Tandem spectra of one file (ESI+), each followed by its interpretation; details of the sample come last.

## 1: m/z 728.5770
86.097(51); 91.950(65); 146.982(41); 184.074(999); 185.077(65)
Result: [M+H]+ of SM 36:3;O2, C41H79N2O6P. What was isolated is the M+1 isotope of that ion. RT = 7.6 min Energy setting: 27.5.

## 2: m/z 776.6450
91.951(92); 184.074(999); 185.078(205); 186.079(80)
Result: [M+H]+ of PC O-36:1, C44H88NO7P. What was isolated is the M+2 isotope of that ion. RT = 14.4 min Energy setting: 27.5.

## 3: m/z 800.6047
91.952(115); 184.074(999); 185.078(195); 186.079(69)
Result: Best ion formula, uncertain: C45H85NO8P+. RT = 11.3 min Energy setting: 27.5.

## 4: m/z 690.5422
184.074(999) C5H15NO4P+
Result: Ion formula C38H77NO7P+; adduct and structure open. Likely class: Glycerophospholipids. This scan alone may not settle the call. RT = 9.6 min Energy setting: 27.5.

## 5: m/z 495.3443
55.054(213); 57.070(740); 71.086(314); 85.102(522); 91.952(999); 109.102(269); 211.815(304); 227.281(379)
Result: Fragments with one fitting formula: 109.102 C8H13+, 85.102 C6H13+, 71.086 C5H11+, 57.070 C4H9+, 55.054 C4H7+. RT = 6.7 min Energy setting: 27.5.

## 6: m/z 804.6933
86.097(49) C5H12N+; 91.952(95); 184.074(999) C5H15NO4P+; 185.077(257); 186.079(97)
Result: Probably PC O-38:0, C46H94NO7P, as [M+H]+. RT = 16.4 min Energy setting: 27.5.

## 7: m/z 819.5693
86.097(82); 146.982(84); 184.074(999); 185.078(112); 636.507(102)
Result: Best ion formula, uncertain: C45H82NNaO8P+. Likely class: Glycerophospholipids. What was isolated is the M+1 isotope of that ion. The spectrum may be mixed. RT = 9.9 min Energy setting: 27.5.

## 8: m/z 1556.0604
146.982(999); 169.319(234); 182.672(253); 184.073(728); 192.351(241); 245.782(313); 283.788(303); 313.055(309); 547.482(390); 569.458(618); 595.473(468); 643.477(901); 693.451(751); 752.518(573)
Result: Best ion formula, uncertain: C88H153N2O16P2+. Another ion of the same compound would help confirm this. Some main peaks are unassigned, so the spectrum may be mixed. RT = 7.6 min Energy setting: 27.5.

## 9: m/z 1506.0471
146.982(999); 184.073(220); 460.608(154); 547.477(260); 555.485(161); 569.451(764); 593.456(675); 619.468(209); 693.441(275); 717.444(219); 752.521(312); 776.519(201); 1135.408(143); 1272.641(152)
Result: Best ion formula, uncertain: C82H152N2NaO16P2+. Another ion of the same compound would help confirm this. Some main peaks are unassigned, so the spectrum may be mixed. RT = 7.5 min Energy setting: 27.5.

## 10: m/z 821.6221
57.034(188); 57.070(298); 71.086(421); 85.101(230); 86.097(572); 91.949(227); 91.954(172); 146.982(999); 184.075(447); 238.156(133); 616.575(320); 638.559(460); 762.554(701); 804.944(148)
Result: Losses from the precursor: C3H9N to 762.554. Fragments with one fitting formula: 86.097 C5H12N+, 85.101 C6H13+, 71.086 C5H11+, 57.070 C4H9+, 57.034 C3H5O+. RT = 13.5 min Energy setting: 27.5.

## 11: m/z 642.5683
57.071(566) C4H9+; 71.086(703) C5H11+; 91.949(868); 91.955(794); 95.086(999) C7H11+; 109.102(691) C8H13+; 363.102(533); 397.333(965) C24H45O4+; 425.362(729) C26H49O4+; 481.424(630) C30H57O4+; 537.456(548); 541.837(539)
Result: Ion C38H76NO6+, likely [M+NH4]+ of C38H72O6; structure open. RT = 15.8 min Energy setting: 27.5.

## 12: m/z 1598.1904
146.982(434) C2H5NaO4P+; 184.074(999); 579.539(80); 601.521(81); 605.549(129); 627.534(310); 651.530(155); 652.538(175); 653.546(104); 751.529(178); 784.589(75); 785.592(72); 810.606(181); 835.606(79)
Result: Probably PC 36:1, C44H86NO8P, as [2M+Na]+. Another ion of the same compound would help confirm this. RT = 12.7 min Energy setting: 27.5.

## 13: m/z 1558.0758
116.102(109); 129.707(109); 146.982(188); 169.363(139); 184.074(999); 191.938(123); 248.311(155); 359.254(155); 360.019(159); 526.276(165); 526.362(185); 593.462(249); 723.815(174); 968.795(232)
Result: Ion formula C86H156N2NaO16P2+; adduct and structure open. Another ion of the same compound would help confirm this. RT = 7.3 min Energy setting: 27.5.

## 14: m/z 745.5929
57.070(63) C4H9+; 67.055(61) C5H7+; 71.086(72) C5H11+; 81.070(103) C6H9+; 83.086(62) C6H11+; 85.101(45) C6H13+; 95.086(116) C7H11+; 97.101(60) C7H13+; 109.102(72) C8H13+; 123.117(58) C9H15+; 184.074(999) C5H15NO4P+; 185.078(92); 604.540(531)
Result: Ion C41H82N2O7P+, likely [M+H]+ of C41H81N2O7P; structure open. This scan alone may not settle the call. The spectrum may be mixed. RT = 11.7 min Energy setting: 27.5.

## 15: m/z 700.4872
86.097(416) C5H12N+; 91.951(401); 109.102(47) C8H13+; 110.022(50) C3H5NNaO2+; 142.904(51); 146.982(999) C2H5NaO4P+; 184.074(52); 338.745(54); 389.441(48); 433.122(49); 495.443(216); 517.412(238); 517.492(216); 641.466(149)
Result: A weak lead: PC 28:0, C36H72NO8P, [M+Na]+. RT = 7.5 min Energy setting: 27.5.

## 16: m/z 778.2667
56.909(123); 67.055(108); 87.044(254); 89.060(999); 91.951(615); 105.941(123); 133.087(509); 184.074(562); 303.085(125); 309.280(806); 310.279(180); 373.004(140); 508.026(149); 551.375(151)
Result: Fragments with one fitting formula: 89.060 C4H9O2+, 87.044 C4H7O2+, 67.055 C5H7+. Often a marker: 89.060 (polyethylene glycol unit); isomers are possible. The spectrum may be mixed. RT = 6.0 min Energy setting: 27.5.

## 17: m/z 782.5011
86.097(89) C5H12N+; 91.953(79); 146.982(71); 184.074(999) C5H15NO4P+; 185.077(129); 186.078(87); 514.459(70); 517.421(52); 638.453(47) C36H65NO6P+
Result: Best ion formula, uncertain: C42H73NO10P+. The spectrum may be mixed. RT = 7.0 min Energy setting: 27.5.

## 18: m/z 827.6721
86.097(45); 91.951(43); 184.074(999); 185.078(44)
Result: Probably PC O-40:3, C48H92NO7P, as [M+H]+. What was isolated is the M+1 isotope of that ion. RT = 16.3 min Energy setting: 27.5.

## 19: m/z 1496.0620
125.000(42) C2H6O4P+; 184.074(999) C5H15NO4P+
Result: Probably PE O-38:7, C43H74NO7P, as [2M+H]+. Another ion of the same compound would help confirm this. RT = 8.9 min Energy setting: 27.5.

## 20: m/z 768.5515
86.097(161) C5H12N+; 91.951(213); 146.982(208); 162.956(52); 184.074(999) C5H15NO4P+; 495.441(65) C31H59O4+; 517.424(101) C33H57O4+; 641.420(49) C35H62O8P+; 700.487(79)
Result: Best ion formula, uncertain: C43H79NO8P+. RT = 7.4 min Energy setting: 27.5.

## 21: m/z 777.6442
91.951(237); 146.983(235); 184.074(999) C5H15NO4P+; 185.078(394); 186.079(194); 612.258(58); 652.608(72); 653.605(817)
Result: A weak lead: PC O-35:1, C43H86NO7P, [M+NH4]+. The spectrum may be mixed. RT = 14.8 min Energy setting: 27.5.

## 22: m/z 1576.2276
146.983(135); 162.202(89); 163.057(83); 184.074(999) C5H15NO4P+; 210.096(97); 233.659(114); 251.562(98); 298.938(118); 313.883(115); 441.917(108); 444.350(123); 449.339(124); 555.907(123); 1230.894(170)
Result: Probably PC 36:1, C44H86NO8P, as [2M+H]+. Another ion of the same compound would help confirm this. RT = 13.5 min Energy setting: 27.5.

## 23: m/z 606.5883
57.070(725) C4H9+; 67.055(480) C5H7+; 69.070(337) C5H9+; 71.086(803) C5H11+; 81.070(278) C6H9+; 83.086(632) C6H11+; 85.101(440) C6H13+; 91.950(999); 95.086(665) C7H11+; 97.101(513) C7H13+; 109.102(480) C8H13+; 149.134(273) C11H17+; 341.026(317); 390.773(279)
Result: Best ion formula, uncertain: C38H76N3O2+. Another ion of the same compound would help confirm this. The spectrum may be mixed. RT = 13.5 min Energy setting: 27.5.

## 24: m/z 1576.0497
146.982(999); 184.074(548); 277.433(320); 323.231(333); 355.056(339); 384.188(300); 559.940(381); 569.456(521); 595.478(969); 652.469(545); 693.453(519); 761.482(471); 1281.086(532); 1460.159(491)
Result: Best ion formula, uncertain: C90H149N2O16P2+. Another ion of the same compound would help confirm this. Some main peaks are unassigned, so the spectrum may be mixed. RT = 7.7 min Energy setting: 27.5.

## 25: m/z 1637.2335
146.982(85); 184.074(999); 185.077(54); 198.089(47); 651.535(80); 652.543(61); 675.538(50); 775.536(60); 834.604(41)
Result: [2M+NH4]+ of PC 38:4, C46H84NO8P. Another ion of the same compound would help confirm this. RT = 12.0 min Energy setting: 27.5.

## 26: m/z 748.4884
86.097(335) C5H12N+; 89.060(183); 91.952(449); 104.108(95) C5H14NO+; 133.102(110) C10H13+; 146.982(999) C2H5NaO4P+; 184.074(898); 257.213(136) C15H29O3+; 294.240(117) C16H33NNaO2+; 365.439(137); 543.446(142); 565.425(903); 646.047(121); 720.468(129)
Result: Ion C40H72NNaO8P+, likely [M+Na]+ of C40H72NO8P; structure open. Likely class: Glycerophospholipids. RT = 5.9 min Energy setting: 27.5.

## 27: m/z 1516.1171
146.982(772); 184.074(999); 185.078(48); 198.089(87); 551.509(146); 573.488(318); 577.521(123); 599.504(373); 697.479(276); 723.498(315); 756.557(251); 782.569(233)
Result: Best ion formula, uncertain: C84H161N2O16P2+. Another ion of the same compound would help confirm this. Some main peaks are unassigned, so the spectrum may be mixed. RT = 10.5 min Energy setting: 27.5.

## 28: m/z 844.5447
86.097(454) C5H12N+; 91.952(344); 146.982(245) C2H5NaO4P+; 149.839(130); 184.074(910); 255.841(152); 515.401(141); 583.324(179); 641.491(168); 661.480(999); 782.504(152); 785.470(192) C43H71NaO9P+ loss of C3H9N
Result: Best ion formula, uncertain: C46H80NNaO9P+. RT = 7.0 min Energy setting: 27.5.

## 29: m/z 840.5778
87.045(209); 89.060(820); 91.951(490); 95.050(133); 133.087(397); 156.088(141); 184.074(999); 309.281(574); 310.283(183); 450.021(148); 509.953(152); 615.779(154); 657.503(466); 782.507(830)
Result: Fragments with one fitting formula: 89.060 C4H9O2+, 87.045 C4H7O2+. Often a marker: 89.060 (polyethylene glycol unit); isomers are possible. The spectrum may be mixed. RT = 5.9 min Energy setting: 27.5.

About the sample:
Organism or sample type: Mus musculus
Instrument: Thermo Q Exactive Orbitrap
Study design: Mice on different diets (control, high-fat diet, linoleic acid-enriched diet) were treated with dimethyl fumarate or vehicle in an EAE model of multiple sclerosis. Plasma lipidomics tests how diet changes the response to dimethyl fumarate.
Sample: material: blood plasma; medium: linoleic acid-enriched diet; treatment: vehicle; chromatography: Reversed phase; Thermo Acclaim C30 (150 x 2.1mm,3um); sample source: Plasma
Data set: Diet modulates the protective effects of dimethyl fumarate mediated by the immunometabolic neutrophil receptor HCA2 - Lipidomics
